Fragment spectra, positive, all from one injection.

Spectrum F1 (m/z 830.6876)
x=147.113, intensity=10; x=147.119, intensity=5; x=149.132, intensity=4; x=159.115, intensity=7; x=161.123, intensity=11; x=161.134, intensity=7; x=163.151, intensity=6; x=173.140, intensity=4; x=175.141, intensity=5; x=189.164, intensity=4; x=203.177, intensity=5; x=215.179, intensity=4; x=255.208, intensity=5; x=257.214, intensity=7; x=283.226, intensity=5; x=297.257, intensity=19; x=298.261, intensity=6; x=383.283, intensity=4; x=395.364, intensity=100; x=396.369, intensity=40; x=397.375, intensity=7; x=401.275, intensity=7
Ion formula C51H92NO7+; adduct and structure open. This scan alone may not settle the call. Retention 351 s. CE 20.

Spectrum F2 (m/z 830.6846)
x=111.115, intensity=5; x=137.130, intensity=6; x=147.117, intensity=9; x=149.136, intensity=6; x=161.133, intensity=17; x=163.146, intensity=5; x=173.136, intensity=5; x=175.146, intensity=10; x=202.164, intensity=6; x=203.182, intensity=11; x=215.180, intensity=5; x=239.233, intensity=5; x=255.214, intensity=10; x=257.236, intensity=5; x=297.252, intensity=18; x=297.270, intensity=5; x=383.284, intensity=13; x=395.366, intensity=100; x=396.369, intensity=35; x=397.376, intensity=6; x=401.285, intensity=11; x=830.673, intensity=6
Ion formula C51H92NO7+; adduct and structure open. This scan alone may not settle the call. Retention 349 s. CE 20.

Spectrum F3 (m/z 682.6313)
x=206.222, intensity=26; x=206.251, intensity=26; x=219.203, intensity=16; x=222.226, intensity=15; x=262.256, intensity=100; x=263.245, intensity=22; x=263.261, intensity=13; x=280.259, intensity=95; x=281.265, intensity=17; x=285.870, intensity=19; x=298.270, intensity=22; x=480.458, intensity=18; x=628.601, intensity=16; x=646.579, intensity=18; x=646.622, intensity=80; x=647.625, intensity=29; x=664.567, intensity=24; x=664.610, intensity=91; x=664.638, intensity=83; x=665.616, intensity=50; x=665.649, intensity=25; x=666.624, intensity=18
Best ion formula, uncertain: C42H84NO5+. This scan alone may not settle the call. Much of the strong signal is not assigned to this ion. Retention 343 s. CE 20.

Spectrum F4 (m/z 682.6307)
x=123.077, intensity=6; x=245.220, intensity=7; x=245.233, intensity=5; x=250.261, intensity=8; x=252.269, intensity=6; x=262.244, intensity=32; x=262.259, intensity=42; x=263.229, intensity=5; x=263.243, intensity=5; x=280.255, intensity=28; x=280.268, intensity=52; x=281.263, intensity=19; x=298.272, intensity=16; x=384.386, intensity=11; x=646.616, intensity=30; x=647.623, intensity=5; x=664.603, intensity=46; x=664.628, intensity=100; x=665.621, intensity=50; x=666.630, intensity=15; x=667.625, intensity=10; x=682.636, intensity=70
Ion formula C42H84NO5+; adduct and structure open. This scan alone may not settle the call. Retention 341 s. CE 20.

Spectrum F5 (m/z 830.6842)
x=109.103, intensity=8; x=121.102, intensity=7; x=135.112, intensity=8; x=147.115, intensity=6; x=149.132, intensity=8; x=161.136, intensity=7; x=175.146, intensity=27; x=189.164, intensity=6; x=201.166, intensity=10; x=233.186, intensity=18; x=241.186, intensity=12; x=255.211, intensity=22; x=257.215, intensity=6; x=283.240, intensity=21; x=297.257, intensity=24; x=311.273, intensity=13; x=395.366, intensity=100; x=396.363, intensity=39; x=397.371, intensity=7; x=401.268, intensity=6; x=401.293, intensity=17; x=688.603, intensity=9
Best ion formula, uncertain: C51H92NO7+. Retention 349 s. CE 20.

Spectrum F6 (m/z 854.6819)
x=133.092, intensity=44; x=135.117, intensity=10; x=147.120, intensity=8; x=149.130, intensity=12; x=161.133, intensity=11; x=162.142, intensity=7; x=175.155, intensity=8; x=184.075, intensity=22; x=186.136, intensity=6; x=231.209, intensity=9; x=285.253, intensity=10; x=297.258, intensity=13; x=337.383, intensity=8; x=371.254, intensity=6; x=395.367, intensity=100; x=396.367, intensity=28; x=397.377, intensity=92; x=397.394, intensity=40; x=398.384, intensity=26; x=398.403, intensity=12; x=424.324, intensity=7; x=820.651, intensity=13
Ion formula C53H92NO7+; adduct and structure open. This scan alone may not settle the call. Retention 342 s. CE 20.

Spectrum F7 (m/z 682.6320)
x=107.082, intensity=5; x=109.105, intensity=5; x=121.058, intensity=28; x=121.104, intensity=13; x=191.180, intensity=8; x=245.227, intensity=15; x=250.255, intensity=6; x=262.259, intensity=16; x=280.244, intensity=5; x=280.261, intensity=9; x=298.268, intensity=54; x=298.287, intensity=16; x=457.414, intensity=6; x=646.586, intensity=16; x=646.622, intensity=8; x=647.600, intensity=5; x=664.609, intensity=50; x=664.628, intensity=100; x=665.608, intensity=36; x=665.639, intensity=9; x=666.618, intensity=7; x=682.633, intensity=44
Ion formula C42H84NO5+; adduct and structure open. This scan alone may not settle the call. Retention 342 s. CE 20.

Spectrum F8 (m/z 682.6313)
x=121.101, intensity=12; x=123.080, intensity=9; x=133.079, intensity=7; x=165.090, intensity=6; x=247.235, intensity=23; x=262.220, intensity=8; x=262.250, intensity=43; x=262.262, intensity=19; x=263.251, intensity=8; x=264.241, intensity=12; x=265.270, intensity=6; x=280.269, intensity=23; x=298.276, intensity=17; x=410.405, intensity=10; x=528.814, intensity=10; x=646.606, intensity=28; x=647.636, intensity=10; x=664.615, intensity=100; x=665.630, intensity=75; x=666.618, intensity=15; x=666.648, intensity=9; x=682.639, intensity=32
Ion formula C42H84NO5+; adduct and structure open. This scan alone may not settle the call. Retention 343 s. CE 20.

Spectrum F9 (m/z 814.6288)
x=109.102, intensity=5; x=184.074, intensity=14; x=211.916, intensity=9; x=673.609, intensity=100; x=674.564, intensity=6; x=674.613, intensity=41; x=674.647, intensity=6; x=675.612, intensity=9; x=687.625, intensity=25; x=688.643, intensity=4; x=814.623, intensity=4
Ion formula C46H89NO8P+; adduct and structure open. Retention 348 s. CE 20.

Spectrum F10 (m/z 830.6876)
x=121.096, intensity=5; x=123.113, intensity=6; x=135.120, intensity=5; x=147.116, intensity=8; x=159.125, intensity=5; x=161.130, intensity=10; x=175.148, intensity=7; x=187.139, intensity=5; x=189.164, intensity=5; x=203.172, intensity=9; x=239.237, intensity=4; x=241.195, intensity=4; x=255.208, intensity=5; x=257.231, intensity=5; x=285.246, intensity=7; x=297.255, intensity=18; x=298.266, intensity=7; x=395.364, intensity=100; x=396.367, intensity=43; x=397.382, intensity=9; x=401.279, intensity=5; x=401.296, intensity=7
Ion formula C51H92NO7+; adduct and structure open. This scan alone may not settle the call. Retention 350 s. CE 20.

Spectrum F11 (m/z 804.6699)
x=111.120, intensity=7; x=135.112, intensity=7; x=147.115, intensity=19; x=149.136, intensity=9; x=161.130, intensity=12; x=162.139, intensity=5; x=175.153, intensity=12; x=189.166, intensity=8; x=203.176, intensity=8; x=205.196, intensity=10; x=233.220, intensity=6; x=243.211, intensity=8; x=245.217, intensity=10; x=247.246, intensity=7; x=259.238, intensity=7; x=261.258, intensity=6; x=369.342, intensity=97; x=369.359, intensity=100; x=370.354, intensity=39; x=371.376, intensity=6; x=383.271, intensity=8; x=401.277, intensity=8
Ion formula C49H90NO7+; adduct and structure open. Retention 351 s. CE 20.

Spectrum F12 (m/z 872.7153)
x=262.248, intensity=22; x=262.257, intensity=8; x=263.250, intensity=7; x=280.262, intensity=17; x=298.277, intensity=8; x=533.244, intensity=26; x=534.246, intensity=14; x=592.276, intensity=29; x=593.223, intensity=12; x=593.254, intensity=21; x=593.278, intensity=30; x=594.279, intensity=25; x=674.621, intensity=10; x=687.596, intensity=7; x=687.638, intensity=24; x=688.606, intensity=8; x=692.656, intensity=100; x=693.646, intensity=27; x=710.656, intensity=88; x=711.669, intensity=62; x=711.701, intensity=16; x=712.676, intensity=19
Ion formula C50H98NO10+; adduct and structure open. This scan alone may not settle the call. Retention 344 s. CE 20.

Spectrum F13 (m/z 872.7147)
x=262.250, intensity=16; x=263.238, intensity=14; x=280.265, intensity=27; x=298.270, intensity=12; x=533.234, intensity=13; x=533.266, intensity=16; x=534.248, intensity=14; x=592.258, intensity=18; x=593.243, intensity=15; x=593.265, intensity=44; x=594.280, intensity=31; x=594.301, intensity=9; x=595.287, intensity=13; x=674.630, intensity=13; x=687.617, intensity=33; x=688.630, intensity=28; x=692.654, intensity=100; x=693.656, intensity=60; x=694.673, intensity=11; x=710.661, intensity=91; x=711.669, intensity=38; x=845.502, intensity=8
A weak lead: HexCer 44:1;O4, C50H97NO10, [M+H]+. Retention 345 s. CE 20.

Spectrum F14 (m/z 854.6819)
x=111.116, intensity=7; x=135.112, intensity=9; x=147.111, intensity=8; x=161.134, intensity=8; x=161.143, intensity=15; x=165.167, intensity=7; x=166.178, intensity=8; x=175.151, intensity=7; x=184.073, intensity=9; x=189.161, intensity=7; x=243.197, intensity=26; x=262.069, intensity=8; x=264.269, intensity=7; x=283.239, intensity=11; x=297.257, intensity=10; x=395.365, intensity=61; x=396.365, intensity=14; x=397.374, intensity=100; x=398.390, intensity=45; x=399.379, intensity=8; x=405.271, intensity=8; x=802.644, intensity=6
Best ion formula, uncertain: C53H92NO7+. This scan alone may not settle the call. Retention 342 s. CE 20.

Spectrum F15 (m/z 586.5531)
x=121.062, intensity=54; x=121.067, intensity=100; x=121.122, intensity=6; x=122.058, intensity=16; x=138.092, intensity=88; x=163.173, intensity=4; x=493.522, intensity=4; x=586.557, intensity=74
Ion formula C39H72NO2+; adduct and structure open. This scan alone may not settle the call. Retention 344 s. CE 20.

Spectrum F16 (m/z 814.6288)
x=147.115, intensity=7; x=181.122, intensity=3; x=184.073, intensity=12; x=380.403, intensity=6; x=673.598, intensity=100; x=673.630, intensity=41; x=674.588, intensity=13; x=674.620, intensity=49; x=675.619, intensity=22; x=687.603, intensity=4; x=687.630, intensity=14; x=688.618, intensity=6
Ion formula C46H89NO8P+; adduct and structure open. Likely class: Glycerophospholipids. This scan alone may not settle the call. Retention 348 s. CE 20.
Assigned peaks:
m/z 184.073 C5H15NO4P+
m/z 674.620 C40H85NO4P+
m/z 687.630 C45H83O4+

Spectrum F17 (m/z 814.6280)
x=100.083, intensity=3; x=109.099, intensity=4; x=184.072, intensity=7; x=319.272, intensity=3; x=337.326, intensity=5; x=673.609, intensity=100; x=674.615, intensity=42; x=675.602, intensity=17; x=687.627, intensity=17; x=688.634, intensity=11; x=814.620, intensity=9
Ion formula C46H89NO8P+; adduct and structure open. Retention 347 s. CE 20.

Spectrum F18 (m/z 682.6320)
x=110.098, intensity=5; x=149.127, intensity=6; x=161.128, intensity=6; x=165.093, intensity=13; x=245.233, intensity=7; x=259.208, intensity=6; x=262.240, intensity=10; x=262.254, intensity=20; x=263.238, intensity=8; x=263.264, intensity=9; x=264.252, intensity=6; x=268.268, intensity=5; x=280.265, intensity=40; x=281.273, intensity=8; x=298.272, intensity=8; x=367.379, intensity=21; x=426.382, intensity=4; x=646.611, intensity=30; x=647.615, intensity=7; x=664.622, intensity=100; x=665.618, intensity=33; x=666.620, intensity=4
Ion formula C42H84NO5+; adduct and structure open. This scan alone may not settle the call. Retention 342 s. CE 20.

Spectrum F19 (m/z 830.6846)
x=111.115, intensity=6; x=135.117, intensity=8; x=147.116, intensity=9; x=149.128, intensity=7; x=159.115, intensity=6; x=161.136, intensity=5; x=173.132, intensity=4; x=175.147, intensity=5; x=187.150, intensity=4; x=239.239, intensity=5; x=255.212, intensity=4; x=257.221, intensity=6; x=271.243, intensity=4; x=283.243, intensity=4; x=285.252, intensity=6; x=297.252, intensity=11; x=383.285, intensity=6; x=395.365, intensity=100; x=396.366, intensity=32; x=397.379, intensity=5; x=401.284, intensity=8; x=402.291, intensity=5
Ion formula C51H92NO7+; adduct and structure open. This scan alone may not settle the call. Retention 350 s. CE 20.

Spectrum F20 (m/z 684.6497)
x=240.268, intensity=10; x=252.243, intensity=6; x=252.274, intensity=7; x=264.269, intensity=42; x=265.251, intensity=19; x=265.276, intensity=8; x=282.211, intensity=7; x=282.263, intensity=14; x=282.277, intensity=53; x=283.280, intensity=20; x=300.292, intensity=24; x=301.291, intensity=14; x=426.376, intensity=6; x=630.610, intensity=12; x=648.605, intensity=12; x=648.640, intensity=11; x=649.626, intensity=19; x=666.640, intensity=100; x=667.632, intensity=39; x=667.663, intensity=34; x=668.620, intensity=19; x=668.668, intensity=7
Probably Cer 42:0;O4, C42H85NO5, as [M+H]+. Retention 352 s. CE 20.

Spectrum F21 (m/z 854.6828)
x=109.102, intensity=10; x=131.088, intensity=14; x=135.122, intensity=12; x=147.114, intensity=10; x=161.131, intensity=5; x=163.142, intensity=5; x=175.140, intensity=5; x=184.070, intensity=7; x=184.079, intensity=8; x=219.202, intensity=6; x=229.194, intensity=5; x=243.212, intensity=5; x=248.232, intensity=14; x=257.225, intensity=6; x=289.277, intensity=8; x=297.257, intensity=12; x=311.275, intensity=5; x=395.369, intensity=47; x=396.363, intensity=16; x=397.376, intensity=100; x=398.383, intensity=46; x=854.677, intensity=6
Best ion formula, uncertain: C53H92NO7+. This scan alone may not settle the call. Much of the strong signal is not assigned to this ion. Retention 341 s. CE 20.

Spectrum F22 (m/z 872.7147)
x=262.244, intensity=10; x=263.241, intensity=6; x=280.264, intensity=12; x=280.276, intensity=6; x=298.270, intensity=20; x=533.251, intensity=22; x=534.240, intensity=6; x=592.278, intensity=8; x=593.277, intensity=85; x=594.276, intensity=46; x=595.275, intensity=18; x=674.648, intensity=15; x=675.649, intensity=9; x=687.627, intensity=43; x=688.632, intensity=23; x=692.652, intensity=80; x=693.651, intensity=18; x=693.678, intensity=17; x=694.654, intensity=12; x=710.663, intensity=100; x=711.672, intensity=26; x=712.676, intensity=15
Ion formula C50H98NO10+; adduct and structure open. Retention 345 s. CE 20.

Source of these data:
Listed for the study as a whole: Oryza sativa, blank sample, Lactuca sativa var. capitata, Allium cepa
Acquired on: Waters Xevo G2 Q-Tof
Sample: organism: Allium fistulosum; tissue: leaf, stem; cultivar: White star
Dataset: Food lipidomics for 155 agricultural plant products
